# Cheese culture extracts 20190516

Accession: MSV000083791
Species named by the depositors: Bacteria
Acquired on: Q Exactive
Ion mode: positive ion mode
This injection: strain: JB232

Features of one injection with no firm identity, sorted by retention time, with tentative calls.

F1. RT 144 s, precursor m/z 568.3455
strong (>30%): 70.0655 [C4H8N+] 226.1185 [C10H16N3O3+] 372.2241 [C16H30N5O5+]
medium (5-30%): 115.0868 [C5H11N2O+] 129.1026 [C6H13N2O+] 169.1335 [C9H17N2O+] 197.1287 [C10H17N2O2+] 198.1238 [C9H16N3O2+] 244.1299 257.1614 [C11H21N4O3+] 258.1446 [C11H20N3O4+] 275.1720 [C11H23N4O4+] 337.1867 [C16H25N4O4+] 568.3435 [C26H46N7O7+ (precursor)]
-> [M+H]+ of C26H45N7O7; probably CC(C)C(NC(=O)C1CCCN1)C(=O)N1CCCC1C(=O)NC(CCC(N)=O)C(=O)NC(CCCCN)C(=O)O or a near isomer. Class: Polypeptides. (p = 0.75).
Candidates for C26H45N7O7 [M+H]+, with the chance of each: CC(C)C(NC(=O)C1CCCN1)C(=O)N1CCCC1C(=O)NC(CCC(N)=O)C(=O)NC(CCCCN)C(=O)O 75%; something else 25%

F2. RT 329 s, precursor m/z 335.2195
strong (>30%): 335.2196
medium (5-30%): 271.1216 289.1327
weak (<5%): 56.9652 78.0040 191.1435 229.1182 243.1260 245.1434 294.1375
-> Ion formula C18H32NaO4+; adduct and structure open. Another ion of the same compound would help confirm this.

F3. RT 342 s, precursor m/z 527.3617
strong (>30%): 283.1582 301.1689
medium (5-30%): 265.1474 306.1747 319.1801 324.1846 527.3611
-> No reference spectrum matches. Ranked ion formulas (unconfirmed): C29H52ClN2O4+ (score 0.09, explains 81%).

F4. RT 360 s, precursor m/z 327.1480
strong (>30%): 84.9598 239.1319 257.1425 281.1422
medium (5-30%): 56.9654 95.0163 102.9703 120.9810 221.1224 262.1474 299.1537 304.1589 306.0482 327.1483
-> Probably not a sample metabolite as such: calcium adduct ion, CaC15H27O5+. (p = 0.67)
